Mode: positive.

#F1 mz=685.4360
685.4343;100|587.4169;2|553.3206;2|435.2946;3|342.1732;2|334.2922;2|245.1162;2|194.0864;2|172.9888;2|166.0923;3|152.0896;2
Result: Composition C42H63NaO4P+; not identified further. This ion alone may not settle the call. Elutes at 9.6 min.

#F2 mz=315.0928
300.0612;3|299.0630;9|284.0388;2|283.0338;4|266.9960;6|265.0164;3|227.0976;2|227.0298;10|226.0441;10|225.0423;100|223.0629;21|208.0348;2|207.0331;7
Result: Likely siloxane background ion. Confidence 0.95. Elutes at 7.9 min.

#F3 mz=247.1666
189.1161;6|165.1120;12|149.0815;4 = C7H9N4+|148.0867;41 = C8H10N3+|136.0589;6|125.0876;8|124.0874;100 = C6H10N3+|120.0830;7|107.0624;5|105.0764;4
Result: Ion formula probably C12H19N6+. Confidence 0.74. Elutes at 9.3 min.

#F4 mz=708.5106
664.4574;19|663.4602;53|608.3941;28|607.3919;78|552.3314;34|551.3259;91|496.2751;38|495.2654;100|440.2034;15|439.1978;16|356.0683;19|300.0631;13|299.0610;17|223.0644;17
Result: Formula candidates: C37H76NO7P2+ (score 0.10, explains 73%). Elutes at 9.7 min.

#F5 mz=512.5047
512.5017;46 = C32H66NO3+ precursor|311.3054;5|284.2663;19|283.2627;96 = C18H35O2+|274.2766;10|257.2690;15|256.2640;100 = C16H34NO+|237.0570;3|231.1034;4|228.2283;10|187.1145;4|153.0646;5|125.0968;4|106.0877;3
Result: Ion formula probably C32H66NO3+. A better scan would help confirm this. Confidence 0.88. Elutes at 9.3 min.

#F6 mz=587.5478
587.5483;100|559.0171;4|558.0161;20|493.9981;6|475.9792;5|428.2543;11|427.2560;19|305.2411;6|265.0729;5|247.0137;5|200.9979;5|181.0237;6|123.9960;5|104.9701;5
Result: Composition C36H72N2NaO2+; not identified further. This ion alone may not settle the call. Elutes at 9.6 min.

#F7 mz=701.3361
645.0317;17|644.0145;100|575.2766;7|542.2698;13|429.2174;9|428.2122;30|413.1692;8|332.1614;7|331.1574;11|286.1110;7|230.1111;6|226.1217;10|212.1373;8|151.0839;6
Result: Ion formula probably C37H43F2N8O4+. Much of the strong signal is not assigned to this ion. Elutes at 4.2 min.

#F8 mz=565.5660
565.5638;2 = C36H73N2O2+ precursor|563.3847;2|328.3354;2|327.3352;18|312.3198;3|311.3117;31|310.3103;100 = C20H40NO+|309.3274;15 = C20H41N2+|300.3102;3|299.3068;15 = C18H39N2O+|283.2810;20|282.2805;93 = C18H36NO+|281.2956;16 = C18H37N2+
Result: [M+H]+ of C36H72N2O2; probably N-[2-(hexadecanoylamino)ethyl]octadecanamide, CCCCCCCCCCCCCCCCCC(=O)NCCNC(=O)CCCCCCCCCCCCCCC or a near isomer. Class: Fatty Acyls. Confidence 0.73. Elutes at 9.6 min.
Candidates for C36H72N2O2 [M+H]+, with the chance of each: N-[2-(hexadecanoylamino)ethyl]octadecanamide, CCCCCCCCCCCCCCCCCC(=O)NCCNC(=O)CCCCCCCCCCCCCCC: 73%; something else: 27%

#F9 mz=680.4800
664.4573;13|663.4514;25 = C42H64O4P+|609.3969;5|608.3929;27|607.3900;61 = C38H56O4P+|553.3346;8|552.3300;30|551.3284;86 = C34H48O4P+|497.2753;6|496.2697;30|495.2658;100 = C30H40O4P+|440.2073;7|439.2042;25 = C26H32O4P+|383.1405;3
Result: [M+NH4]+ of C42H63O4P, probably Tris(2,4-di-tert-butylphenyl)phosphate, CC(C)(C)c1ccc(OP(=O)(Oc2ccc(C(C)(C)C)cc2C(C)(C)C)Oc2ccc(C(C)(C)C)cc2C(C)(C)C)c(C(C)(C)C)c1. Class: Organic phosphoric acids and derivatives. Confidence 0.80. Elutes at 9.8 min.
Candidates for C42H63O4P [M+NH4]+, with the chance of each: Tris(2,4-di-tert-butylphenyl)phosphate, CC(C)(C)c1ccc(OP(=O)(Oc2ccc(C(C)(C)C)cc2C(C)(C)C)Oc2ccc(C(C)(C)C)cc2C(C)(C)C)c(C(C)(C)C)c1: 80%; something else: 20%

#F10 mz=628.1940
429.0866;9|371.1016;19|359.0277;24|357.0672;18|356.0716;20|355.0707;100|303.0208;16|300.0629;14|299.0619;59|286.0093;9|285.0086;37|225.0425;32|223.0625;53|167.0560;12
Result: Likely siloxane background ion. Confidence 0.95. Elutes at 10.1 min.

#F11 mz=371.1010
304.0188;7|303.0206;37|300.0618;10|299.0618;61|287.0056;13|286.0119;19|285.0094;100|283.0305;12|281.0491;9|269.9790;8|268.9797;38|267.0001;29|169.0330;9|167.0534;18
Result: Likely siloxane background ion. Confidence 0.95. Elutes at 9.7 min.

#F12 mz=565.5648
563.0966;5|357.1497;5|328.3413;5|327.3375;25 = C20H43N2O+|311.3155;33|310.3099;100 = C20H40NO+|309.3250;17 = C20H41N2+|299.3043;7 = C18H39N2O+|283.2811;20|282.2799;75 = C18H36NO+|281.2930;15|271.1630;4|174.1294;5|108.0907;4
Result: [M+H]+ of C36H72N2O2; probably N-[2-(hexadecanoylamino)ethyl]octadecanamide, CCCCCCCCCCCCCCCCCC(=O)NCCNC(=O)CCCCCCCCCCCCCCC or a near isomer. Class: Fatty Acyls. A better scan would help confirm this. Confidence 0.74. Elutes at 8.9 min.
Candidates for C36H72N2O2 [M+H]+, with the chance of each: N-[2-(hexadecanoylamino)ethyl]octadecanamide, CCCCCCCCCCCCCCCCCC(=O)NCCNC(=O)CCCCCCCCCCCCCCC: 74%; something else: 26%

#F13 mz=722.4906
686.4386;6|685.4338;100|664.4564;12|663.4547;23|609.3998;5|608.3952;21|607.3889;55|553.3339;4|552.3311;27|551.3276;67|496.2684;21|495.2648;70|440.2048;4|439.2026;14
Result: Not annotated. Elutes at 9.8 min.

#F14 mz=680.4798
664.4566;10|663.4557;21 = C42H64O4P+|609.3983;5|608.3942;21|607.3922;49 = C38H56O4P+|553.3308;5|552.3309;27|551.3270;69 = C34H48O4P+|497.2732;7|496.2701;30|495.2654;100 = C30H40O4P+|440.2054;5|439.2048;20 = C26H32O4P+|383.1341;4
Result: [M+NH4]+ of C42H63O4P, probably Tris(2,4-di-tert-butylphenyl)phosphate, CC(C)(C)c1ccc(OP(=O)(Oc2ccc(C(C)(C)C)cc2C(C)(C)C)Oc2ccc(C(C)(C)C)cc2C(C)(C)C)c(C(C)(C)C)c1. Class: Organic phosphoric acids and derivatives. Confidence 0.80. Elutes at 9.7 min.
Candidates for C42H63O4P [M+NH4]+, with the chance of each: Tris(2,4-di-tert-butylphenyl)phosphate, CC(C)(C)c1ccc(OP(=O)(Oc2ccc(C(C)(C)C)cc2C(C)(C)C)Oc2ccc(C(C)(C)C)cc2C(C)(C)C)c(C(C)(C)C)c1: 80%; something else: 20%

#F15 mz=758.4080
589.2999;7|588.3008;26|491.2502;5 = C24H35N4O7+|471.2189;4 = C19H31N6O8+|345.1826;21|344.1819;100|326.1735;4|268.1620;10 = C8H22N5O5+|245.1262;17|229.1177;15 = C10H17N2O4+|227.1020;42 = C10H15N2O4+|217.1330;28 = C13H17N2O+|199.1076;11 = C9H15N2O3+|171.1113;5
Result: C37H56N7O10+; most likely C37H55N7O10 as [M+H]+. No structure assigned. Class: Carboxylic acids and derivatives. Confidence 0.87. Elutes at 4.7 min.
Candidates for C37H55N7O10 [M+H]+, with the chance of each: CC(NC(=O)C(N)C(C)C)C(=O)N1CCCC1C(=O)NC(Cc1ccccc1)C(=O)N1CCCC1C(=O)NC(CCC(=O)O)C(=O)NC(C(=O)O)C(C)C (in silico): 22%; something else: 78%

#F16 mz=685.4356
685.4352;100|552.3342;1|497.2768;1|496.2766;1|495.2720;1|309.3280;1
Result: Ion formula probably C42H63NaO4P+. This ion alone may not settle the call. Elutes at 9.7 min.

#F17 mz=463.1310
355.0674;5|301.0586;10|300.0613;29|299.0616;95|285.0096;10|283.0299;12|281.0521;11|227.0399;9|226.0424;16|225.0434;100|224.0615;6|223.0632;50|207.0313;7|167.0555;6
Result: Unassigned. Elutes at 9.2 min.

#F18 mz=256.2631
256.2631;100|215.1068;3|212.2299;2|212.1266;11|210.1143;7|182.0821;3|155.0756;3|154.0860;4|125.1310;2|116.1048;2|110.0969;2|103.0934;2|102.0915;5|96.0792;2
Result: Ion formula probably C16H34NO+. A better scan would help confirm this. Elutes at 10.1 min.

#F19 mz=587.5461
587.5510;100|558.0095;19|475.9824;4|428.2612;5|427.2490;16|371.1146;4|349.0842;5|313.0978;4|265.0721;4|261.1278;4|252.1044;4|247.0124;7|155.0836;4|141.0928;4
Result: Ion formula probably C36H72N2NaO2+. This ion alone may not settle the call. Elutes at 9.5 min.

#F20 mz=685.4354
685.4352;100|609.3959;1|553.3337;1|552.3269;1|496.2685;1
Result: Ion formula probably C42H63NaO4P+. This ion alone may not settle the call. Elutes at 9.8 min.

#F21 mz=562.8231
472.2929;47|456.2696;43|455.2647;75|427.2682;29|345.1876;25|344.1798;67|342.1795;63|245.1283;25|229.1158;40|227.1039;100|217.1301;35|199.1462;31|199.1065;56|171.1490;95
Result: Not annotated. Elutes at 5.0 min.

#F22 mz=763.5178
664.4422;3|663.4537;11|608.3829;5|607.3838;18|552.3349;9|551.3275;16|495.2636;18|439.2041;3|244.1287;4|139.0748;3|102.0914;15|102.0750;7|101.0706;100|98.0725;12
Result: By mass alone: 102.0914 C5H12NO+, 101.0706 C4H9N2O+. Elutes at 9.9 min.

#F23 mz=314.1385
300.0669;5|287.1121;16|286.1057;35|269.0976;22|268.0971;100 = C16H14NO3+|251.2054;3|240.0998;7|231.1618;5|213.1072;3|212.1058;8|184.1119;4|159.0227;5
Result: [M+H]+ of C18H19NO4, probably Coumarin 314, CCOC(=O)c1cc2cc3c4c(c2oc1=O)CCCN4CCC3. Class: Coumarins and derivatives. A better scan would help confirm this. Confidence 0.84. Elutes at 7.8 min.
Candidates for C18H19NO4 [M+H]+, with the chance of each: Coumarin 314, CCOC(=O)c1cc2cc3c4c(c2oc1=O)CCCN4CCC3: 84%; something else: 16%

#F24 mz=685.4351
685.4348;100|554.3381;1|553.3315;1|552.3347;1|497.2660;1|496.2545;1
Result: Ion formula probably C42H63NaO4P+. This ion alone may not settle the call. Elutes at 9.7 min.

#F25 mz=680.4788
665.4572;4|664.4575;13|663.4538;27 = C42H64O4P+|608.3947;21|607.3912;59 = C38H56O4P+|553.3293;6|552.3313;27|551.3277;80 = C34H48O4P+|497.2691;5|496.2716;38 = C30H41O4P+•|495.2648;100 = C30H40O4P+|440.2034;4|439.2028;22 = C26H32O4P+|383.1357;5
Result: [M+NH4]+ of C42H63O4P, probably Tris(2,4-di-tert-butylphenyl)phosphate, CC(C)(C)c1ccc(OP(=O)(Oc2ccc(C(C)(C)C)cc2C(C)(C)C)Oc2ccc(C(C)(C)C)cc2C(C)(C)C)c(C(C)(C)C)c1. Class: Organic phosphoric acids and derivatives. Confidence 0.80. Elutes at 9.7 min.
Candidates for C42H63O4P [M+NH4]+, with the chance of each: Tris(2,4-di-tert-butylphenyl)phosphate, CC(C)(C)c1ccc(OP(=O)(Oc2ccc(C(C)(C)C)cc2C(C)(C)C)Oc2ccc(C(C)(C)C)cc2C(C)(C)C)c(C(C)(C)C)c1: 80%; something else: 20%

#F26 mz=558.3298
493.2569;3|362.1946;7|361.1940;13|360.1916;60 = C19H26N3O4+|349.6638;4|297.1518;3|279.1598;3|264.1428;38|263.1383;100 = C14H19N2O3+|199.1402;4|195.1122;5 = C10H15N2O2+|183.1515;4|152.1195;4|110.0711;5 = C5H8N3+
Result: [M+H]+ of C29H43N5O6; probably CC(C)C(N)C(=O)NC(C(=O)N1CCCC1C(=O)N1CCCC1C(=O)NC(Cc1ccccc1)C(=O)O)C(C)C or a near isomer. Class: Polypeptides. Confidence 0.76. Elutes at 4.7 min.
Candidates for C29H43N5O6 [M+H]+, with the chance of each: CC(C)C(N)C(=O)NC(C(=O)N1CCCC1C(=O)N1CCCC1C(=O)NC(Cc1ccccc1)C(=O)O)C(C)C: 76%; something else: 24%

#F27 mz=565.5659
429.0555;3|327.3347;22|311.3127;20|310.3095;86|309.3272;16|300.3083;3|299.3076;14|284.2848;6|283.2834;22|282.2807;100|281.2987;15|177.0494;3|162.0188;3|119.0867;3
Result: Composition C36H73N2O2+; not identified further. A better scan would help confirm this. Elutes at 9.0 min.

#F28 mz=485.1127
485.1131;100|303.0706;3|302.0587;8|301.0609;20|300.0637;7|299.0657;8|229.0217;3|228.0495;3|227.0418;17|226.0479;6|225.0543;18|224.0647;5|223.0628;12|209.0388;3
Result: Ion formula probably C23H21F3N2NaO3S+. This ion alone may not settle the call. Confidence 0.89. Elutes at 9.2 min.

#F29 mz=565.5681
565.5708;4 = C36H73N2O2+ precursor|563.3578;5|327.3330;15|323.3280;7|311.3135;26|310.3097;95 = C20H40NO+|309.3286;12|300.3111;9|299.3061;28 = C18H39N2O+|283.2769;13|282.2777;100 = C18H36NO+|281.2921;14|209.1172;10|123.1177;5 = C9H15+
Result: [M+H]+ of C36H72N2O2; probably N-[2-(hexadecanoylamino)ethyl]octadecanamide, CCCCCCCCCCCCCCCCCC(=O)NCCNC(=O)CCCCCCCCCCCCCCC or a near isomer. Class: Fatty Acyls. A better scan would help confirm this. Confidence 0.72. Elutes at 10.3 min.
Candidates for C36H72N2O2 [M+H]+, with the chance of each: N-[2-(hexadecanoylamino)ethyl]octadecanamide, CCCCCCCCCCCCCCCCCC(=O)NCCNC(=O)CCCCCCCCCCCCCCC: 72%; something else: 28%

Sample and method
MS platform: maXis
Run type: blank
Method: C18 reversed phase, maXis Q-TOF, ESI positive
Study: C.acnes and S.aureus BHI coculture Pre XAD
